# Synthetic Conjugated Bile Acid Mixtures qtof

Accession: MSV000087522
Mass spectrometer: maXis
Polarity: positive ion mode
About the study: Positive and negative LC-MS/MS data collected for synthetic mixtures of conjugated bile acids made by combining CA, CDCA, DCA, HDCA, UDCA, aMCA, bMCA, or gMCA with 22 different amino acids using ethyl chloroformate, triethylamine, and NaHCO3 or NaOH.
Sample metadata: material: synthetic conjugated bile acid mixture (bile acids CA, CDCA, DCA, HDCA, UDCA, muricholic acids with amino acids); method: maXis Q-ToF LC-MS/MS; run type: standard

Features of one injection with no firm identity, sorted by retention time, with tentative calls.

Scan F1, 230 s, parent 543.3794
mz=543.379 int=999 (precursor) / mz=151.085 int=306 (C6H12N2NaO+) / mz=175.120 int=201 (C9H16N2Na+) / mz=156.078 int=120 / mz=492.320 int=47 / mz=158.094 int=39 (C9H13NNa+) / mz=177.127 int=39 / mz=514.353 int=38 (C29H49NNaO5+ loss of CH3N) / mz=512.344 int=34 / mz=528.334 int=34
Assignment: [M+Na]+ of C30H52N2O5; probably Lys-CDCA, CC(CCC(=O)NC(CCCCN)C(=O)O)C1CCC2C3C(O)CC4CC(O)CCC4(C)C3CCC12C or a near isomer. This scan alone may not settle the call. Estimated probability 0.71.

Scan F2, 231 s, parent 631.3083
mz=241.033 int=999 / mz=595.287 int=455 (C30H47N2O6S2+ loss of 2 H2O) / mz=631.306 int=260 (precursor) / mz=474.268 int=257 (C27H40NO4S+ loss of C3H11NO4S) / mz=337.256 int=251 / mz=151.985 int=221 (C3H6NO2S2+) / mz=613.295 int=205 / mz=596.291 int=164 / mz=122.027 int=155 (C3H8NO2S+) / mz=577.277 int=128
Assignment: Ion C30H51N2O8S2+, likely [M+H]+ of C30H50N2O8S2; structure open. This scan alone may not settle the call. Estimated probability 0.86.
Possible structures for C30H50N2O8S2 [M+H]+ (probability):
CC(CCC(=O)NC(CSSCC(N)C(=O)O)C(=O)O)C1CCC2C3C(O)CC4CC(O)CCC4(C)C3CC(O)C12C (in silico), p=0.19
none of these, p=0.81

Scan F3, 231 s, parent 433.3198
mz=433.317 int=999 (precursor) / mz=175.121 int=208 / mz=158.094 int=147 (C6H12N3O2+) / mz=374.272 int=135 (C23H36NO3+ loss of CH5N3) / mz=116.071 int=122 (C5H10NO2+) / mz=431.304 int=84 / mz=241.197 int=76 (C18H25+ loss of C6H16N4O3) / mz=185.134 int=55 / mz=242.196 int=41 / mz=114.101 int=40
Assignment: Ion C24H41N4O3+, likely [M+H]+ of C24H40N4O3; structure open. This scan alone may not settle the call. Estimated probability 0.90.

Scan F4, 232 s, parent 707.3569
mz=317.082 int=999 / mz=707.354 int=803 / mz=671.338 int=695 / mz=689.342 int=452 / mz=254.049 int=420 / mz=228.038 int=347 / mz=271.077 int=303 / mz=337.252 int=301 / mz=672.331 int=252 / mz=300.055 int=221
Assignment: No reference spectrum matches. No formula scored well. Losses from the precursor: 2 H2O to 671.338.

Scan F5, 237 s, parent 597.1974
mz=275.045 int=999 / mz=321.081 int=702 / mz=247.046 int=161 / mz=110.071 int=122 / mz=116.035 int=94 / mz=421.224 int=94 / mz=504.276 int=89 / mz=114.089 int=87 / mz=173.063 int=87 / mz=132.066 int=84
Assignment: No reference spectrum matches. No formula scored well. By mass alone: 132.066 C5H10NO3+, 116.035 C4H6NO3+.

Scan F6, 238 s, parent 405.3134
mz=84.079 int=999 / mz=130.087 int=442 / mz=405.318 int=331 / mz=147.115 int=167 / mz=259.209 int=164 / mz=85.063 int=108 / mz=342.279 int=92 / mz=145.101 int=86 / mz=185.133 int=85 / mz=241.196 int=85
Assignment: Tentative composition C24H41N2O3+.

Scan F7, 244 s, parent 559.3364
mz=559.336 int=999 (precursor) / mz=169.060 int=114 / mz=542.311 int=56 (C29H45NNaO7+ loss of NH3) / mz=152.032 int=42 (C5H7NNaO3+) / mz=151.049 int=34 (C5H8N2NaO2+) / mz=412.286 int=31 / mz=147.078 int=17 / mz=130.049 int=16 / mz=498.332 int=15 / mz=413.269 int=15
Assignment: Ion C29H48N2NaO7+, likely [M+Na]+ of C29H48N2O7; structure open. Likely class: Steroids and steroid derivatives. Estimated probability 0.87.

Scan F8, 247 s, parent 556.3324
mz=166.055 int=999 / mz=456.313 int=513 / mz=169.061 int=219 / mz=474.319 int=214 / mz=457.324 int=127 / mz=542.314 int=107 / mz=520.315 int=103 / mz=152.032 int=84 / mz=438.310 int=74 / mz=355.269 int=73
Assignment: Composition C29H50NO7S+; not identified further. This scan alone may not settle the call.

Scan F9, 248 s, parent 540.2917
mz=540.292 int=999 (precursor) / mz=130.051 int=538 (C5H8NO3+) / mz=147.078 int=452 (C5H11N2O3+) / mz=129.066 int=415 (C5H9N2O2+) / mz=84.042 int=159 / mz=337.254 int=133 (C24H33O+) / mz=501.337 int=117 / mz=510.280 int=115 / mz=148.078 int=112 / mz=161.133 int=66 (C12H17+)
Assignment: Tentative composition C26H42N3O9+. Estimated probability 0.54.

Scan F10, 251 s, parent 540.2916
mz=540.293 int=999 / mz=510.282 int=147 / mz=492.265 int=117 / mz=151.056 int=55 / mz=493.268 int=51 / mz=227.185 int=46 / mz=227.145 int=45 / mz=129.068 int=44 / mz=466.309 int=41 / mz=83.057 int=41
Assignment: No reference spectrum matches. No formula scored well. Losses from the precursor: CH2O to 510.282.

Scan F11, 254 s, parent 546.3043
mz=546.304 int=999 (precursor) / mz=156.028 int=190 (C4H7NNaO4+) / mz=431.280 int=189 / mz=413.271 int=140 (C26H37O4+ loss of C2H8NNaO4) / mz=528.287 int=89 / mz=414.275 int=52 / mz=448.275 int=49 / mz=529.298 int=47 / mz=432.283 int=38 / mz=456.315 int=33
Assignment: [M+Na]+ of C28H45NO8; probably Asp-CA, CC(CCC(=O)NC(CC(=O)O)C(=O)O)C1CCC2C3C(O)CC4CC(O)CCC4(C)C3CC(O)C12C or a near isomer. Estimated probability 0.90.

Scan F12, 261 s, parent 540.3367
mz=166.055 int=999 / mz=440.318 int=402 (C28H42NO3+ loss of CH8O3S) / mz=458.329 int=234 (C28H44NO4+ loss of CH6O2S) / mz=169.060 int=188 / mz=149.027 int=179 (C5H9O3S+) / mz=441.323 int=145 / mz=321.262 int=132 (C21H37S+) / mz=151.050 int=114 / mz=167.057 int=101 / mz=339.270 int=97
Assignment: Ion C29H50NO6S+, likely [M+H]+ of C29H49NO6S; structure open. Estimated probability 0.88.

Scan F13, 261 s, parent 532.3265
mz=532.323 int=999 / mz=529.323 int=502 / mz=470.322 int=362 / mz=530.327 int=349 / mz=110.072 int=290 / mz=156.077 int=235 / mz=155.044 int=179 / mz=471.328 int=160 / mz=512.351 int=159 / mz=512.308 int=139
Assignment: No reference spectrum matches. No formula scored well. By mass alone: 156.077 C6H10N3O2+.

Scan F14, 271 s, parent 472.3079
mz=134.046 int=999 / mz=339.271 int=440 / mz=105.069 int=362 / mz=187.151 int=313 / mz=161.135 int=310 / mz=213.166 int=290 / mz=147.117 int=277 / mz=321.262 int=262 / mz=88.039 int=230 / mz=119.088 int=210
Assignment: Tentative composition C28H42NO5+.

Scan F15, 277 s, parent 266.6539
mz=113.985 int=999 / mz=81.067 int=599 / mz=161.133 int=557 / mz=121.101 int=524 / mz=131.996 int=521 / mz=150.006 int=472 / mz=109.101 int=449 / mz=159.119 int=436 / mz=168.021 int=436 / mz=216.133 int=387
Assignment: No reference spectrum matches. No formula scored well.

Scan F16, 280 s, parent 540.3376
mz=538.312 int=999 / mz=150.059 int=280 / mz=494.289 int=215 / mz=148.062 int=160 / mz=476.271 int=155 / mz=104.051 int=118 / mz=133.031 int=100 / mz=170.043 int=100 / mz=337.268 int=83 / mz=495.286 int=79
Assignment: Composition C29H50NO6S+; not identified further. This scan alone may not settle the call. Some main peaks are unassigned, so the spectrum may be mixed.

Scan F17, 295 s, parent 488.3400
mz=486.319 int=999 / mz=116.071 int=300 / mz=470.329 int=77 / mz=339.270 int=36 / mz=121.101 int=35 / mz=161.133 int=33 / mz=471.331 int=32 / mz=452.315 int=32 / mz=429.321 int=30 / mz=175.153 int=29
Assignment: Composition C29H46NO5+; not identified further. This scan alone may not settle the call.

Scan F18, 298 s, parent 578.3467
mz=578.344 int=999 (precursor) / mz=204.066 int=108 (C11H10NO3+) / mz=560.338 int=27 (C33H47NNaO5+ loss of H2O) / mz=133.100 int=22 / mz=159.075 int=18 / mz=185.139 int=17 / mz=576.290 int=17 / mz=355.257 int=16 / mz=528.330 int=16 (C29H47NNaO6+ loss of C4H2) / mz=497.338 int=14
Assignment: [M+Na]+ of C33H49NO6; probably Tyr-CDCA, CC(CCC(=O)NC(Cc1ccc(O)cc1)C(=O)O)C1CCC2C3C(O)CC4CC(O)CCC4(C)C3CCC12C or a near isomer. This scan alone may not settle the call. Estimated probability 0.82.
Possible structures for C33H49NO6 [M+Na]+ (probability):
Tyr-CDCA, CC(CCC(=O)NC(Cc1ccc(O)cc1)C(=O)O)C1CCC2C3C(O)CC4CC(O)CCC4(C)C3CCC12C, p=0.12
Tyr-HDCA, CC(CCC(=O)NC(Cc1ccc(O)cc1)C(=O)O)C1CCC2C3CC(O)C4CC(O)CCC4(C)C3CCC12C (in silico), p=0.05
none of these, p=0.83

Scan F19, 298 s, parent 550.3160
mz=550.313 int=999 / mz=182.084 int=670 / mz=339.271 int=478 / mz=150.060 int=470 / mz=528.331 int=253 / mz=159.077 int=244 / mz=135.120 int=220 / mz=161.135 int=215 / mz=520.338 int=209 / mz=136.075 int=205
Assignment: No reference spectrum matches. No formula scored well. By mass alone: 159.077 C6H11N2O3+.

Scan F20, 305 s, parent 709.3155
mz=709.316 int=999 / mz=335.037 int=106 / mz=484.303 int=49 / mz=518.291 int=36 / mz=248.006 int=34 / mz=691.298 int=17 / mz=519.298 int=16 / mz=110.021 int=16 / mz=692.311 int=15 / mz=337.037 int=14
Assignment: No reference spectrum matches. Formula candidates: C29H49N4O16+ 0.12.

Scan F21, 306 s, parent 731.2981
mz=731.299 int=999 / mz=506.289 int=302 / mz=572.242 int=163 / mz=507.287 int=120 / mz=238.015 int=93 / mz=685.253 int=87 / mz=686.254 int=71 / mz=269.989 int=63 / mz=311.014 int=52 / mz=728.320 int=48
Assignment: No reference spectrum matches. No formula scored well.

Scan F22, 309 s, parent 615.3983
mz=615.398 int=999 (precursor) / mz=497.372 int=198 / mz=498.377 int=71 / mz=597.393 int=28 / mz=198.090 int=16 (C11H13NNaO+) / mz=191.142 int=13 (C11H20NaO+) / mz=413.733 int=13 / mz=500.379 int=13 / mz=216.976 int=12 / mz=321.215 int=12 (C16H30N2NaO3+)
Assignment: Ion C33H56N2NaO7+, likely [M+Na]+ of C33H56N2O7; structure open. This ion alone may not settle the call. Estimated probability 0.71.

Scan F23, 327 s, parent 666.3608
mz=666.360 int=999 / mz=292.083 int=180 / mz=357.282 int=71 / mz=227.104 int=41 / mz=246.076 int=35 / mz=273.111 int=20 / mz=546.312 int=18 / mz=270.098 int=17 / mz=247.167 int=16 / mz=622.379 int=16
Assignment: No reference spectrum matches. No formula scored well.

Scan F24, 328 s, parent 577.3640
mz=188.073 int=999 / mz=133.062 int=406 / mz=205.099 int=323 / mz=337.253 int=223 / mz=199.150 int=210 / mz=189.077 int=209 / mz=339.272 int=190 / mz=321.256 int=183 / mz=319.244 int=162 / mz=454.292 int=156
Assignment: Composition C35H49N2O5+; not identified further.

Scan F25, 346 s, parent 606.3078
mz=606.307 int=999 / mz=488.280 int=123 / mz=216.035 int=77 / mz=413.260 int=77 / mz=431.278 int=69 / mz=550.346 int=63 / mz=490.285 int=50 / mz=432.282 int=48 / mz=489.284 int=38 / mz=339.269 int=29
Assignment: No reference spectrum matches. No formula scored well.

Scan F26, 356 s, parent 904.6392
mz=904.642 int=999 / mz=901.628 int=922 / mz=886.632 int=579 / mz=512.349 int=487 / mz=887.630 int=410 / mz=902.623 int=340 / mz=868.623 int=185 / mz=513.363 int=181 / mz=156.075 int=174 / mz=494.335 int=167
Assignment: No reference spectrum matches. No formula scored well. Losses from the precursor: H2O to 886.632, 2 H2O to 868.623.

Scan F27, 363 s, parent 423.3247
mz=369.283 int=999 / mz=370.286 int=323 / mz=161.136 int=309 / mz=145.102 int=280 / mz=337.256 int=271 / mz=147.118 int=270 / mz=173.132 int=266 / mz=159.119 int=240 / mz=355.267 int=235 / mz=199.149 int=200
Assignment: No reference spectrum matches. No formula scored well. By mass alone: 145.102 C11H13+.

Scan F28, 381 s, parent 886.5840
mz=339.272 int=999 / mz=476.288 int=227 (C23H42NO9+) / mz=335.240 int=225 (C24H31O+) / mz=460.288 int=213 (C30H38NO3+) / mz=337.255 int=201 (C24H33O+) / mz=321.259 int=187 (C24H33+) / mz=340.276 int=185 / mz=477.289 int=173 / mz=828.632 int=164 / mz=494.288 int=150 (C23H45NO8P+)
Assignment: Tentative composition C47H85NO12P+. Estimated probability 0.59.

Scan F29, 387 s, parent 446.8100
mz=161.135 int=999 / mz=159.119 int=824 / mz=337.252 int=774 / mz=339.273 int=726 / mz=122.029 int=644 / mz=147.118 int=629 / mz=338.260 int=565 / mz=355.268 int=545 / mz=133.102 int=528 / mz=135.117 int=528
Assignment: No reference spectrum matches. No formula scored well. By mass alone: 147.118 C11H15+, 135.117 C10H15+, 133.102 C10H13+.

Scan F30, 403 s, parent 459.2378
mz=371.186 int=999 / mz=259.058 int=729 (C12H12NaO5+) / mz=313.140 int=274 / mz=372.188 int=224 / mz=415.173 int=182 (C21H28NaO7+ loss of C3H8) / mz=111.041 int=147 / mz=80.947 int=119 / mz=171.003 int=95 / mz=232.054 int=85 / mz=303.060 int=83
Assignment: Tentative composition C24H36NaO7+. This scan alone may not settle the call. Estimated probability 0.74.

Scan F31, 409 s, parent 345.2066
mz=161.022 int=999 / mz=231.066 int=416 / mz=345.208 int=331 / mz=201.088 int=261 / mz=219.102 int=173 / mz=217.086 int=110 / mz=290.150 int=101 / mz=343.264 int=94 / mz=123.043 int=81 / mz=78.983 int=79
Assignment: Tentative composition C21H29O4+.

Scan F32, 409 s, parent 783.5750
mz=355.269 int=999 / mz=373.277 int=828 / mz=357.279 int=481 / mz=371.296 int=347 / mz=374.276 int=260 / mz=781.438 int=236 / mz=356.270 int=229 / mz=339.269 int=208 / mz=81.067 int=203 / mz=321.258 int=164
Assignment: Tentative composition C48H79O8+. This scan alone may not settle the call.

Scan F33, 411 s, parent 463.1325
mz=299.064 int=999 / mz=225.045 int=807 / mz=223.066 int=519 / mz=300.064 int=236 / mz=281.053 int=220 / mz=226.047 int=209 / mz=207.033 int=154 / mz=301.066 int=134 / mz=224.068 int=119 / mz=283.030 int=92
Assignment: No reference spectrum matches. No formula scored well.

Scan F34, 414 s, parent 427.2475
mz=427.249 int=999 (precursor) / mz=315.124 int=606 / mz=167.105 int=428 (C8H16NaO2+) / mz=189.019 int=360 / mz=301.143 int=172 / mz=316.132 int=130 / mz=171.011 int=72 / mz=265.139 int=66 / mz=371.170 int=62 / mz=357.155 int=52
Assignment: Tentative composition C24H36NaO5+. This scan alone may not settle the call. Estimated probability 0.86.
Possible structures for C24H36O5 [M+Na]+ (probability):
2-O-octanoyl 1-O-octyl benzene-1,2-dicarboxylate, CCCCCCCCOC(=O)c1ccccc1C(=O)OC(=O)CCCCCCC, p=0.16
none of these, p=0.84
